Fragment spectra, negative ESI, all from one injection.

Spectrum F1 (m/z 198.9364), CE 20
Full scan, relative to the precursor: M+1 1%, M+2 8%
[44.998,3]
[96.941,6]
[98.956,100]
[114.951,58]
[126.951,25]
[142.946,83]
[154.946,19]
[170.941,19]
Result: Reads as inorganic or metal-containing ion. (p = 0.80). Eluted at 7.7 min.

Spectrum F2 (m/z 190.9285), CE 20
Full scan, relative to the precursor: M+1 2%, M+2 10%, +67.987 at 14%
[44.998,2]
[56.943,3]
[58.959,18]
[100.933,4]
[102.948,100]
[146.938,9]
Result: Reads as inorganic or metal-containing ion. (p = 0.80). Eluted at 7.7 min.

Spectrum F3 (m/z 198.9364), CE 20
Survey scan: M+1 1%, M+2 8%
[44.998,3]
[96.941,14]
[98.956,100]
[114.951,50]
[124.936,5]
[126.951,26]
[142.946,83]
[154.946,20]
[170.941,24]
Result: Reads as inorganic or metal-containing ion. (p = 0.80). Eluted at 7.8 min.

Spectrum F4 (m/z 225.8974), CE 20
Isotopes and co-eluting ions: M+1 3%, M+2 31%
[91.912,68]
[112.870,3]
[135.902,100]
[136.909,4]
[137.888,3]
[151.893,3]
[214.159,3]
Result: Reads as inorganic or metal-containing ion. (p = 0.80). Eluted at 7.8 min.

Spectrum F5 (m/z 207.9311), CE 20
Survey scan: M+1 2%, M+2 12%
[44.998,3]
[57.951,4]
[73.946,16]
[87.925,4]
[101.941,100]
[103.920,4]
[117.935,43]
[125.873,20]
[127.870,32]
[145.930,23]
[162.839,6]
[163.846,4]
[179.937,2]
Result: Reads as inorganic or metal-containing ion. (p = 0.80). Eluted at 7.7 min.

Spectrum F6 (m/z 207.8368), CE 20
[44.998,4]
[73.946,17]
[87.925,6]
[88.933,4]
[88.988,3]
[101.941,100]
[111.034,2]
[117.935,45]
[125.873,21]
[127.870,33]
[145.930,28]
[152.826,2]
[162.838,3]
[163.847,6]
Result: Reads as inorganic or metal-containing ion. (p = 0.80) The spectrum may be mixed. Eluted at 7.8 min.

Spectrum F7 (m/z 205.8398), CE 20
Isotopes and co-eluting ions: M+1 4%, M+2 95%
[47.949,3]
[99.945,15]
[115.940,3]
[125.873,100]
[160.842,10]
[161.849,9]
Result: Reads as inorganic or metal-containing ion. (p = 0.80). Eluted at 7.7 min.

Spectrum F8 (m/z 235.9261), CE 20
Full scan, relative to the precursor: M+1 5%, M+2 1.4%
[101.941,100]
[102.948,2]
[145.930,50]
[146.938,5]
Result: Reads as inorganic or metal-containing ion. (p = 0.80). Eluted at 7.8 min.

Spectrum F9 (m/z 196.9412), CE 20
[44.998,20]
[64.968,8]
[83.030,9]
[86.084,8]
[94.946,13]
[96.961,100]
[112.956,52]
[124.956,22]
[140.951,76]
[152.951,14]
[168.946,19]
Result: Reads as inorganic or metal-containing ion. (p = 0.80). Eluted at 7.7 min.

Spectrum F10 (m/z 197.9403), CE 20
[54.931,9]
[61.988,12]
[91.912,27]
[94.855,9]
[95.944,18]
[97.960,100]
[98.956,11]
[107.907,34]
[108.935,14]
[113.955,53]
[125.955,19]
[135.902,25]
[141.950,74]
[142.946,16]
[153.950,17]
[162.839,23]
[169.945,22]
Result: Reads as inorganic or metal-containing ion. (p = 0.80). Eluted at 7.7 min.

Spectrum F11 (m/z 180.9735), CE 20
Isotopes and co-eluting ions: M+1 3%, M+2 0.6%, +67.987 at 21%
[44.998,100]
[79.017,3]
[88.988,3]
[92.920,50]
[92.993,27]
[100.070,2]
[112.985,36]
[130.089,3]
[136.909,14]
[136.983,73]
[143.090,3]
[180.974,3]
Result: Reads as inorganic or metal-containing ion. (p = 0.80). Eluted at 7.7 min.

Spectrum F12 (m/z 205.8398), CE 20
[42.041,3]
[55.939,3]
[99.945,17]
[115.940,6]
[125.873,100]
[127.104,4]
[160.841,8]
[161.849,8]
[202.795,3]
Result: Reads as inorganic or metal-containing ion. (p = 0.80). Eluted at 7.8 min.

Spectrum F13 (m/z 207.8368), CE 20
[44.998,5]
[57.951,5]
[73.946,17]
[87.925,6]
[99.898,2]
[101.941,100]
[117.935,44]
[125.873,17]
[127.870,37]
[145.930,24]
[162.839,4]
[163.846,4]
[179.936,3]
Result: Reads as inorganic or metal-containing ion. (p = 0.80) The spectrum may be mixed. Eluted at 7.7 min.

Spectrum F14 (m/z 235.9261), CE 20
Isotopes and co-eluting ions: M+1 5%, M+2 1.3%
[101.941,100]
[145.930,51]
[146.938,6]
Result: Reads as inorganic or metal-containing ion. (p = 0.80). Eluted at 7.7 min.

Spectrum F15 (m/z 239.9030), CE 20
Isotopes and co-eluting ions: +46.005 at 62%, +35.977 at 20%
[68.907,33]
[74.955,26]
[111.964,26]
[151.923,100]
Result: Reads as inorganic or metal-containing ion. (p = 0.65). Eluted at 7.7 min.

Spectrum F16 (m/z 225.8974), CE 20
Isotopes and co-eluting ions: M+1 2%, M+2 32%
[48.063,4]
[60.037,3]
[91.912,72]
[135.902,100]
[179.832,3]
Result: Reads as inorganic or metal-containing ion. This scan alone may not settle the call. (p = 0.78). Eluted at 7.7 min.

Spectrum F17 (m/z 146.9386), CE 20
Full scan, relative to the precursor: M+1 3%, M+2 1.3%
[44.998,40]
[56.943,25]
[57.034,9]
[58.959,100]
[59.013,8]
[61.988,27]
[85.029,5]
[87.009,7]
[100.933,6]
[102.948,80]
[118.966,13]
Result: Mass differences fit CO2 to 102.948. Eluted at 7.7 min.

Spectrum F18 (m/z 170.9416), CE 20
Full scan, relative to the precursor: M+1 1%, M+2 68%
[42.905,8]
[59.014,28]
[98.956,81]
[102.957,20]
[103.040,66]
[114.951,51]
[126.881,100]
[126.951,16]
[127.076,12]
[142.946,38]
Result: Reads as inorganic or metal-containing ion. (p = 0.80). Eluted at 7.7 min.

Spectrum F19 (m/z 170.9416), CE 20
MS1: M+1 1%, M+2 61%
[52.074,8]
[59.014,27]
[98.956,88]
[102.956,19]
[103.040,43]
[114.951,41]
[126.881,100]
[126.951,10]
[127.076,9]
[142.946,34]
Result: Reads as inorganic or metal-containing ion. (p = 0.80). Eluted at 7.7 min.

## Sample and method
Source: Homo sapiens
Mass spectrometer: Thermo Orbitrap Fusion Lumos Tribrid
Preparation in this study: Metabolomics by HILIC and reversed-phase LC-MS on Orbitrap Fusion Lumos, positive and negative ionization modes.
Run details: method: reversed-phase negative mode; health: leukemia, short-term responder to CD19 CAR T therapy; material: CAR-T cells; treatment: untreated control; outcome: Short term responders
Data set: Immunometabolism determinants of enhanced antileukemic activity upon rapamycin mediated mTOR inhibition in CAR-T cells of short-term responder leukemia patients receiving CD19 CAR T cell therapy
